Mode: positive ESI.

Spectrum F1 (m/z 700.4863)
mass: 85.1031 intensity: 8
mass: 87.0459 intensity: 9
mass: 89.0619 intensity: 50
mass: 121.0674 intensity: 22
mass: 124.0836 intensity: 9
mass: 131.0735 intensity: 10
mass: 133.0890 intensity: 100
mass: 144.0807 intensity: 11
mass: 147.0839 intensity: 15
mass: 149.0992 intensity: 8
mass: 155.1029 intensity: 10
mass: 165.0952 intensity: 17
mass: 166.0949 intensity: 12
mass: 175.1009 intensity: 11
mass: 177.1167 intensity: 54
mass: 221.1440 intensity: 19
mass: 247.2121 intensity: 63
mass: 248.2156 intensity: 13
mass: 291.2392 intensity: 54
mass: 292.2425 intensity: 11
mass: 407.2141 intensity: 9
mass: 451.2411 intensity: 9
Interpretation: Fragments with one fitting formula: 87.0459 C4H7O2+, 85.1031 C6H13+. No confident formula. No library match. Observed at 414 s.

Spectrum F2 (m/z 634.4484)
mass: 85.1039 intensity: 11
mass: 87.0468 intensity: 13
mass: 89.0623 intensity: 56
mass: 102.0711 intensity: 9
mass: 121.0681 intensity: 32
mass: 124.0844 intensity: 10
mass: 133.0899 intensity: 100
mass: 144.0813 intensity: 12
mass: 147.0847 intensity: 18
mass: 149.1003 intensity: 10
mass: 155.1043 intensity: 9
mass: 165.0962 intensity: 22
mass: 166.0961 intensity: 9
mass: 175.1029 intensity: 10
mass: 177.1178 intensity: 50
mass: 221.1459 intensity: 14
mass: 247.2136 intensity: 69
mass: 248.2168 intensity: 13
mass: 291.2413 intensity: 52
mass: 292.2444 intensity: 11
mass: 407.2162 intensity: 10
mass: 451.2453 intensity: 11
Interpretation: Composition C33H64NO10+; not identified further. Observed at 417 s.

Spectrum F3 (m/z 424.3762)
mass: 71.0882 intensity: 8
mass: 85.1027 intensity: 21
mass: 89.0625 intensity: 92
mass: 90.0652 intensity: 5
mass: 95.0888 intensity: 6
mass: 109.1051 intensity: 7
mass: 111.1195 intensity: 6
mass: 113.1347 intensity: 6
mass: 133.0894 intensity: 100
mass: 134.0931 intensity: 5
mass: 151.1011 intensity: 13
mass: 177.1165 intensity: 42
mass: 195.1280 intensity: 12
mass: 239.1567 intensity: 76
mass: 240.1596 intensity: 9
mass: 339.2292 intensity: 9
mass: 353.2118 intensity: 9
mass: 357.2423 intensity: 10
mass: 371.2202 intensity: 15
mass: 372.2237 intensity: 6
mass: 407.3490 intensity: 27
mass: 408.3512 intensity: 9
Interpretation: Mass differences fit NH3 to 407.3490. Fragments with one fitting formula: 85.1027 C6H13+. No confident formula. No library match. Observed at 420 s.

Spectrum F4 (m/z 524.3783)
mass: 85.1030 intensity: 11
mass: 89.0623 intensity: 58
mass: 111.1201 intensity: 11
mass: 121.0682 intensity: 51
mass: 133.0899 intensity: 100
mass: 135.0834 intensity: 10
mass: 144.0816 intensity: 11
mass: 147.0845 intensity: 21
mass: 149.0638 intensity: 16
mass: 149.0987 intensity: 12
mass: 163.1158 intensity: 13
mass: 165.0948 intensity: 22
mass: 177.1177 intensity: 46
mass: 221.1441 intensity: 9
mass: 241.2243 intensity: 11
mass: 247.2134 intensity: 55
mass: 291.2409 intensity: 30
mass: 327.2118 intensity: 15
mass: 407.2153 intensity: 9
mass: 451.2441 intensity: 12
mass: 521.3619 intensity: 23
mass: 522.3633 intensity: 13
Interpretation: Ion formula probably C26H55NO7P+. A better scan would help confirm this. Much of the strong signal is not assigned to this ion. Observed at 421 s.

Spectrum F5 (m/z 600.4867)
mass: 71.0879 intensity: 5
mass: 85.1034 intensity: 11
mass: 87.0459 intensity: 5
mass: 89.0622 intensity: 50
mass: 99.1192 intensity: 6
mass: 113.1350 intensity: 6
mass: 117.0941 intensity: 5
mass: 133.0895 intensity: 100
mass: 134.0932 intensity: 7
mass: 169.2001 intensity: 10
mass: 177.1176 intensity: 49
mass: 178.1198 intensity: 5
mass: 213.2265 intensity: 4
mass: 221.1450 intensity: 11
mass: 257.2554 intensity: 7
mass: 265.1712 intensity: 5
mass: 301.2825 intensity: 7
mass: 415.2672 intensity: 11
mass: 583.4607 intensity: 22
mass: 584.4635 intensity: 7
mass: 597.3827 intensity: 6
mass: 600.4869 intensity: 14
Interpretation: Mass differences fit NH3 to 583.4607. Fragments with one fitting formula: 87.0459 C4H7O2+. No confident formula. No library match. Observed at 422 s.

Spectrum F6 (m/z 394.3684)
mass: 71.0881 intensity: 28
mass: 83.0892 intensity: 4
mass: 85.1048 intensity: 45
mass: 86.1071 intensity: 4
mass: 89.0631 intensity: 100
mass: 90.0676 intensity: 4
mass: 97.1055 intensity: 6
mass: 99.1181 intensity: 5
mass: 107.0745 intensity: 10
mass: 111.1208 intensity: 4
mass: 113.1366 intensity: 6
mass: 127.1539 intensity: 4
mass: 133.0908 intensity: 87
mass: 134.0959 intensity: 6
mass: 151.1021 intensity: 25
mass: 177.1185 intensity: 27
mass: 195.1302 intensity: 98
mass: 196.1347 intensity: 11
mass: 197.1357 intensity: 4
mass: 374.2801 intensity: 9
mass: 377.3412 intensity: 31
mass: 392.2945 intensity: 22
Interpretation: Mass differences fit NH3 to 377.3412. Fragments with one fitting formula: 99.1181 C7H15+. No confident formula. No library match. Observed at 437 s.

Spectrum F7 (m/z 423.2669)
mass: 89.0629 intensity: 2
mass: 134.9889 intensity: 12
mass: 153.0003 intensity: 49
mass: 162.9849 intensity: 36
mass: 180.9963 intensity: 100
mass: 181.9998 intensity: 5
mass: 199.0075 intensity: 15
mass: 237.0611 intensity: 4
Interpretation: Ranked ion formulas (unconfirmed): C23H39N2O3S+ (89% of fragment height). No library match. Observed at 447 s.

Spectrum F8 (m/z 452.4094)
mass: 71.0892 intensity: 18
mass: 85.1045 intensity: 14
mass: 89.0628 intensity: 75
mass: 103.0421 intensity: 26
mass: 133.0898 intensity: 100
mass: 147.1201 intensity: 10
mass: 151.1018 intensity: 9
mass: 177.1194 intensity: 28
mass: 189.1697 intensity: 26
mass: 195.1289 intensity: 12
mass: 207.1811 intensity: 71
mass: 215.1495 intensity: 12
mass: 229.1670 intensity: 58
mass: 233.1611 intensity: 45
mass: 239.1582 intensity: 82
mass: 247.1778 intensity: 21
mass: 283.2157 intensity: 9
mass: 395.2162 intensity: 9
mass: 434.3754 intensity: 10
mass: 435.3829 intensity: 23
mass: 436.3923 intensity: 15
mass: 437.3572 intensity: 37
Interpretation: Mass differences fit NH3 to 435.3829. No confident formula. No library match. Observed at 457 s.

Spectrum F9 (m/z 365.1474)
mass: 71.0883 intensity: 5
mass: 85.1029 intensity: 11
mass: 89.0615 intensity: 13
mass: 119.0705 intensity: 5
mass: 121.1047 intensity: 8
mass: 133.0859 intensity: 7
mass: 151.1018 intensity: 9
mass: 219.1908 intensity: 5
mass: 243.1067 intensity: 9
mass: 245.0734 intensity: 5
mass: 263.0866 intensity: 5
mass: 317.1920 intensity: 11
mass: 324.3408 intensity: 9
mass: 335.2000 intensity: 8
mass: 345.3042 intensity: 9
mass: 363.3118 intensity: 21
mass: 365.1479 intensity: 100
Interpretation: Fragments with one fitting formula: 89.0615 C4H9O2+, 85.1029 C6H13+. Possible markers: 89.0615 (polyethylene glycol unit). No confident formula. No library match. Observed at 462 s.

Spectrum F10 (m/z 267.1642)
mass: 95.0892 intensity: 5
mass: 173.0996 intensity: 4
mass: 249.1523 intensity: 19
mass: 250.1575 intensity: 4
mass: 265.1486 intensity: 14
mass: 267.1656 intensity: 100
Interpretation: Mass differences fit H2O to 249.1523. Ranked ion formulas (unconfirmed): C12H27O4S+ (85% of fragment height). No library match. Observed at 474 s.

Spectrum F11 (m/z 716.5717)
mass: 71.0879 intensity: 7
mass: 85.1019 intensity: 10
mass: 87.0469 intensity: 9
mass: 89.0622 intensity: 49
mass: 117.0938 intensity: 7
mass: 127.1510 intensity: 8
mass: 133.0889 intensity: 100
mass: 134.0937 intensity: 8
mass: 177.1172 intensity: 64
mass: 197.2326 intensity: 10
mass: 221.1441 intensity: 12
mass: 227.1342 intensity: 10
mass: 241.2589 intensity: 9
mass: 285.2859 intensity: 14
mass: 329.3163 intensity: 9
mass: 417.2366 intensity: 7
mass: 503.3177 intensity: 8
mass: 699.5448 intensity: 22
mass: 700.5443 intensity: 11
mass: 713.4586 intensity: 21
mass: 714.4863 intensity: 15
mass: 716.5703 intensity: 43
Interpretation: Mass differences fit NH3 to 699.5448. Fragments with one fitting formula: 85.1019 C6H13+. No confident formula. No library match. Observed at 480 s.

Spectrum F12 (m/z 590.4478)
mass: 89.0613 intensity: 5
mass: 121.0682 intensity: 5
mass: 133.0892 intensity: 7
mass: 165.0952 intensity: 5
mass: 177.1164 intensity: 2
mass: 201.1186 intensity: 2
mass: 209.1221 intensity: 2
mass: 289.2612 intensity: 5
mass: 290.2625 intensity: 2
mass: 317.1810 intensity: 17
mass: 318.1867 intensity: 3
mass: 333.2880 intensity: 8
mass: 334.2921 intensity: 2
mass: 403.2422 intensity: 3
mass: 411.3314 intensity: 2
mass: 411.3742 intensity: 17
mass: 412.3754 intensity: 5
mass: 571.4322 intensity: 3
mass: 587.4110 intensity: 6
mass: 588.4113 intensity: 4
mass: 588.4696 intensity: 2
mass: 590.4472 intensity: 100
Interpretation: Ion formula probably C35H60NO6+. This spectrum alone may not be enough to confirm it. Observed at 482 s.

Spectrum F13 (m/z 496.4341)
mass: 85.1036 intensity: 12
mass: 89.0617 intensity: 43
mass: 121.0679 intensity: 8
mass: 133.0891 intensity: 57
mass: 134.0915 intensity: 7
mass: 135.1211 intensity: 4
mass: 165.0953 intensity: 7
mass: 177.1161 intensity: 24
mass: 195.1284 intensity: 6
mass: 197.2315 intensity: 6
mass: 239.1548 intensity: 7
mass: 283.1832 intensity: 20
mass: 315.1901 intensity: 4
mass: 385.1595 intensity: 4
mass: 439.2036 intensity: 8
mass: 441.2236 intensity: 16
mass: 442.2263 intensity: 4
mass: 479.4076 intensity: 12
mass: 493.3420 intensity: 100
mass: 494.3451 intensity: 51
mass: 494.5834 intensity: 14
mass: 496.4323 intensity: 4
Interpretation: Mass differences fit NH3 to 479.4076. Fragments with one fitting formula: 89.0617 C4H9O2+. Possible markers: 89.0617 (polyethylene glycol unit). No confident formula. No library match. Observed at 483 s.

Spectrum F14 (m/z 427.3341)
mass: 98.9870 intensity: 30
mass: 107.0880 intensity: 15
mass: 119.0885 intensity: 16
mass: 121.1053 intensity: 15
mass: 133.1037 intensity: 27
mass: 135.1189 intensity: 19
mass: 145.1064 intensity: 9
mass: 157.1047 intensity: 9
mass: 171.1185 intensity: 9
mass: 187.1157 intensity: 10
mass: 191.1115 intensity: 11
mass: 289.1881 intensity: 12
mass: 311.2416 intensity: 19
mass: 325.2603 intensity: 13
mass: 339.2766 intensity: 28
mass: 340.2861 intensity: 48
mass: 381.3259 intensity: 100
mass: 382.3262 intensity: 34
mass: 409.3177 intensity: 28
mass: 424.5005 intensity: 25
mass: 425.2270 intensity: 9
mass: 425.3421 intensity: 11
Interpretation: Mass differences fit CH2O2 to 381.3259. Fragments with one fitting formula: 135.1189 C10H15+. No confident formula. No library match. Observed at 483 s.

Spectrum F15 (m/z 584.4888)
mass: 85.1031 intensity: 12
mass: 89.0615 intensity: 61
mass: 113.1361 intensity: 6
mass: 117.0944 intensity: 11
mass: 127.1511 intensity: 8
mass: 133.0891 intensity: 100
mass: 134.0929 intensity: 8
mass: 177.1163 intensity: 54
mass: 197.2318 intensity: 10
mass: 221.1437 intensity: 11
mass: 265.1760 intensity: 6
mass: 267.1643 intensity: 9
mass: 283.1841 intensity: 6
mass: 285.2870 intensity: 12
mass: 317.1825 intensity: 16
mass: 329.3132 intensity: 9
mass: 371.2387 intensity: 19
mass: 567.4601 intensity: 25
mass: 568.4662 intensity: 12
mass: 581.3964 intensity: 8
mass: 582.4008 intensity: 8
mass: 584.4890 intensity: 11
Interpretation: Mass differences fit NH3 to 567.4601. Fragments with one fitting formula: 89.0615 C4H9O2+, 85.1031 C6H13+. Possible markers: 89.0615 (polyethylene glycol unit). No confident formula. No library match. Observed at 485 s.

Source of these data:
Organism: Homo sapiens
MS platform: impact
Run details: material: Stool; method: C18 RP-UHPLC, positive mode, Bruker Maxis Impact
Dataset: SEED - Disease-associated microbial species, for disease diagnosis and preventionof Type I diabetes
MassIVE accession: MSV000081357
